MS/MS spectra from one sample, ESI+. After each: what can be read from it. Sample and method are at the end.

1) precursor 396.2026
70.0659,"100" "C4H8N+"
71.0499,"30" "C4H7O+"
72.0814,"46" "C4H10N+"
84.0816,"47" "C5H10N+"
85.0292,"29" "C4H5O2+"
93.0705,"49" "C7H9+"
102.0553,"29" "C4H8NO2+"
107.0498,"80" "C7H7O+"
109.0289,"44" "C6H5O2+"
110.0719,"38"
121.0653,"28" "C8H9O+"
127.0400,"40" "C6H7O3+"
137.0601,"32" "C8H9O2+"
143.1072,"40" "C8H15O2+"
171.1385,"38" "C10H19O2+"
191.0639,"35"
217.1598,"28" "C15H21O+"
237.0697,"50"
What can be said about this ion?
Best ion formula, uncertain: C20H30NO7+. It comes off at 6.7 min.

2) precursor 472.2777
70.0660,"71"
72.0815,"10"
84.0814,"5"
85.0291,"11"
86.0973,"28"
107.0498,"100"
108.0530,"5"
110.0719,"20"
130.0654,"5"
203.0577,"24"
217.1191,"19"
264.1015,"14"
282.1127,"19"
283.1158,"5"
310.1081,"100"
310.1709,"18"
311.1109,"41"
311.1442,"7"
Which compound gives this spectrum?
By mass alone: 110.0719 C5H8N3+, 107.0498 C7H7O+, 86.0973 C5H12N+, 85.0291 C4H5O2+, 72.0815 C4H10N+. It comes off at 6.7 min.

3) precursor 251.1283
97.0655,"34" "C6H9O+"
98.9849,"23"
107.0498,"17" "C7H7O+"
111.0446,"21" "C6H7O2+"
121.0653,"48" "C8H9O+"
125.0602,"19" "C7H9O2+"
139.0758,"47" "C8H11O2+"
145.0290,"17"
145.1018,"14" "C11H13+"
149.0601,"16" "C9H9O2+"
167.0707,"28" "C9H11O3+ (C5H8O lost)"
177.0553,"25" "C10H9O3+ (C4H10O lost)"
187.1123,"26" "C13H15O+ (CH2O2 + H2O lost)"
191.1071,"34" "C12H15O2+ (C2H4O2 lost)"
205.1227,"32" "C13H17O2+ (CH2O2 lost)"
215.1073,"16" "C14H15O2+ (2 H2O lost)"
233.1173,"54"
251.1285,"100" "precursor"
What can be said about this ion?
Ion formula C14H19O4+; adduct and structure open. It comes off at 6.7 min.

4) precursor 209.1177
79.0550,"16" "C6H7+"
93.0706,"18" "C7H9+"
95.0499,"25" "C6H7O+"
105.0705,"15" "C8H9+"
107.0862,"20" "C8H11+"
109.1016,"14" "C8H13+"
121.0654,"17" "C8H9O+ (C4H8O2 lost)"
121.1019,"15" "C9H13+ (C3H4O3 lost)"
131.0861,"22" "C10H11+ (C2H6O3 lost)"
135.0812,"14" "C9H11O+ (C3H6O2 lost)"
145.1017,"16" "C11H13+ (CH2O2 + H2O lost)"
149.0966,"65" "C10H13O+ (C2H4O2 lost)"
163.1123,"16" "C11H15O+ (CH2O2 lost)"
181.0501,"100"
182.0538,"18"
191.1056,"16"
192.0661,"20"
209.1140,"23"
What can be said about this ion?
Ion formula C12H17O3+; adduct and structure open. It comes off at 6.7 min.

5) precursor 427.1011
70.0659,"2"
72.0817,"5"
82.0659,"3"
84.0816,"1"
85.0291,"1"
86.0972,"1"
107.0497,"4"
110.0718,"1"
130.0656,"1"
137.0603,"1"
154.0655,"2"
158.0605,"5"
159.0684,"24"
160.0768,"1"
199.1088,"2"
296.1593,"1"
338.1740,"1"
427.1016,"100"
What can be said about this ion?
By mass alone: 158.0605 C10H8NO+, 110.0718 C5H8N3+, 107.0497 C7H7O+, 86.0972 C5H12N+, 82.0659 C5H8N+, 70.0659 C4H8N+. It comes off at 6.7 min.

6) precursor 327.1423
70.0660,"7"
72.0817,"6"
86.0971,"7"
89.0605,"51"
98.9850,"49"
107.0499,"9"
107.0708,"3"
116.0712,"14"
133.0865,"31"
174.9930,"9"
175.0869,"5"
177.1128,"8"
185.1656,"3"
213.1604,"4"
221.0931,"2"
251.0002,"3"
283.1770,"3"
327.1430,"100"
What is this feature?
By mass alone: 133.0865 C6H13O3+, 116.0712 C5H10NO2+, 107.0708 C4H11O3+, 107.0499 C7H7O+, 89.0605 C4H9O2+, 86.0971 C5H12N+. It comes off at 6.8 min.

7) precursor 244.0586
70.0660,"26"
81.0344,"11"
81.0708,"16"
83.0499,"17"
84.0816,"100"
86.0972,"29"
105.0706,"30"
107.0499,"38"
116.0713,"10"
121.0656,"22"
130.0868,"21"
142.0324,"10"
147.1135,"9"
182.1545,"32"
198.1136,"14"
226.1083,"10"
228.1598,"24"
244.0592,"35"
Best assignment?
Ion formula C11H11NNaO4+; adduct and structure open. Another ion of the same compound would help confirm this. It comes off at 6.8 min.

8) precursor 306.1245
71.0864,"7"
74.0607,"4"
85.0291,"3"
86.0970,"4"
108.0450,"3"
149.0239,"6"
169.0771,"3"
188.0710,"4" "C11H10NO2+"
219.0925,"19" "C15H11N2+ (C3H5NO2 lost)"
219.1751,"15"
220.0963,"5"
233.1084,"3"
260.1196,"13" "C17H14N3+ (CH2O2 lost)"
261.1232,"3"
273.0899,"4"
288.1140,"100" "C18H14N3O+ (H2O lost)"
289.1172,"30"
306.1245,"60" "precursor"
Best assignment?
Ion C18H16N3O2+, likely [M+H]+ of C18H15N3O2; structure open. It comes off at 6.8 min.

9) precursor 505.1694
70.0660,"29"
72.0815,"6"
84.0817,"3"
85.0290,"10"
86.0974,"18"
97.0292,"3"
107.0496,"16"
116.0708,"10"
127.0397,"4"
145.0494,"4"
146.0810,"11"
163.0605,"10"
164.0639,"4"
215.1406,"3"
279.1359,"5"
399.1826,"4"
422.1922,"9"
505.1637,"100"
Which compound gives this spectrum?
By mass alone: 127.0397 C6H7O3+, 116.0708 C5H10NO2+, 107.0496 C7H7O+, 97.0292 C5H5O2+, 85.0290 C4H5O2+, 72.0815 C4H10N+. It comes off at 6.8 min.

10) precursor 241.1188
81.0342,"24" "C5H5O+"
93.0374,"63"
96.0816,"21" "C6H10N+"
108.0812,"22" "C7H10N+"
110.0971,"19" "C7H12N+"
120.0814,"41" "C8H10N+"
122.0970,"46" "C8H12N+"
134.0964,"19" "C9H12N+"
138.0917,"100" "C8H12NO+"
154.0866,"18" "C8H12NO2+ (C3H5NO2 lost)"
178.1233,"27"
196.1337,"37"
198.1127,"34" "C10H16NO3+ (HNCO lost)"
206.1181,"22"
214.1445,"55"
224.0928,"31" "C11H14NO4+ (NH3 lost)"
224.1279,"28"
241.1183,"21" "precursor"
What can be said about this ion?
Best ion formula, uncertain: C11H17N2O4+. It comes off at 6.8 min.

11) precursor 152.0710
79.0551,"29" "C6H7+ (C2H3NO2 lost)"
81.0707,"32" "C6H9+ (C2HNO2 lost)"
93.0706,"39" "C7H9+ (CHNO2 lost)"
95.0499,"22" "C6H7O+ (C2H3NO lost)"
107.0500,"15" "C7H7O+ (CH3NO lost)"
107.0612,"21"
107.0862,"35"
108.0451,"64" "C6H6NO+ (C2H4O lost)"
124.0761,"18" "C7H10NO+ (CO lost)"
125.0715,"66"
126.0555,"29" "C6H8NO2+ (C2H2 lost)"
134.0605,"26" "C8H8NO+ (H2O lost)"
135.0445,"47" "C8H7O2+ (NH3 lost)"
135.0556,"25"
135.0809,"15"
135.0920,"30"
135.1171,"15"
152.0710,"100" "precursor"
Identity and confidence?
Ion formula C8H10NO2+; adduct and structure open. It comes off at 6.8 min.

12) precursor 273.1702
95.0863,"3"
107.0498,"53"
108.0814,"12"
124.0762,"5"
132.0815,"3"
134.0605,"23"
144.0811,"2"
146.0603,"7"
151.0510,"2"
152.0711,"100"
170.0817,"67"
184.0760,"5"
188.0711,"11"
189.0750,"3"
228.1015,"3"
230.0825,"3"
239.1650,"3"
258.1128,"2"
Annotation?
Ion formula C14H25O5+; adduct and structure open. This scan alone may not settle the call. Much of the strong signal is not assigned to this ion. It comes off at 6.8 min.

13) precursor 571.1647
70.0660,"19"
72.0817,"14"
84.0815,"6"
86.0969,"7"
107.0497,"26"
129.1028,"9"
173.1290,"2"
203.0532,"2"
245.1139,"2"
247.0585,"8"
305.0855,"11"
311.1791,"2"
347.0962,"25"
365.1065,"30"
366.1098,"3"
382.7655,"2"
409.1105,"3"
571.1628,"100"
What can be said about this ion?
Losses from the precursor: C12H20O10 to 247.0585. By mass alone: 173.1290 C8H17N2O2+, 129.1028 C6H13N2O+, 107.0497 C7H7O+, 86.0969 C5H12N+, 84.0815 C5H10N+, 70.0660 C4H8N+. It comes off at 6.8 min.

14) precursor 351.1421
70.0660,"7"
81.0343,"18" "C5H5O+"
82.0659,"33"
83.0499,"28" "C5H7O+"
91.0550,"13" "C7H7+"
95.0862,"13" "C7H11+"
110.0607,"76"
111.0448,"11" "C6H7O2+"
117.0704,"10" "C9H9+"
119.0858,"12" "C9H11+"
128.0712,"27"
137.0966,"23" "C9H13O+"
145.0652,"14" "C10H9O+"
146.0815,"19"
155.1072,"18" "C9H15O2+"
173.1180,"25" "C9H17O3+"
334.1299,"12"
351.1426,"100" "precursor"
Identity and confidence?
Ion C16H24NaO7+, likely [M+Na]+ of C16H24O7; structure open. It comes off at 6.8 min.
Candidates for C16H24O7 [M+Na]+, with the chance of each: 14% Rhododendrin, CC(CCc1ccc(O)cc1)OC1OC(CO)C(O)C(O)C1O; 86% not listed

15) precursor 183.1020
67.0551,"22" "C5H7+"
71.0501,"19" "C4H7O+"
79.0550,"15" "C6H7+"
81.0707,"20" "C6H9+"
93.0707,"20" "C7H9+ (C3H6O3 lost)"
95.0498,"21" "C6H7O+ (C4H8O2 lost)"
95.0863,"100" "C7H11+ (C3H4O3 lost)"
97.0654,"18" "C6H9O+ (C4H6O2 lost)"
99.0448,"18" "C5H7O2+ (C5H8O lost)"
113.9642,"15"
119.0860,"24" "C9H11+ (CH2O2 + H2O lost)"
123.0810,"72" "C8H11O+ (C2H4O2 lost)"
131.9748,"14"
137.0968,"28" "C9H13O+ (CH2O2 lost)"
138.0917,"37"
165.0912,"20" "C10H13O2+ (H2O lost)"
166.0503,"27"
166.0863,"46"
Identity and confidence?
Ion C10H15O3+, likely [M+H]+ of C10H14O3; structure open. It comes off at 6.8 min.

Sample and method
Sample origin: Cyrtopodium glutiniferum
MS platform: Q Exactive Plus
Preparation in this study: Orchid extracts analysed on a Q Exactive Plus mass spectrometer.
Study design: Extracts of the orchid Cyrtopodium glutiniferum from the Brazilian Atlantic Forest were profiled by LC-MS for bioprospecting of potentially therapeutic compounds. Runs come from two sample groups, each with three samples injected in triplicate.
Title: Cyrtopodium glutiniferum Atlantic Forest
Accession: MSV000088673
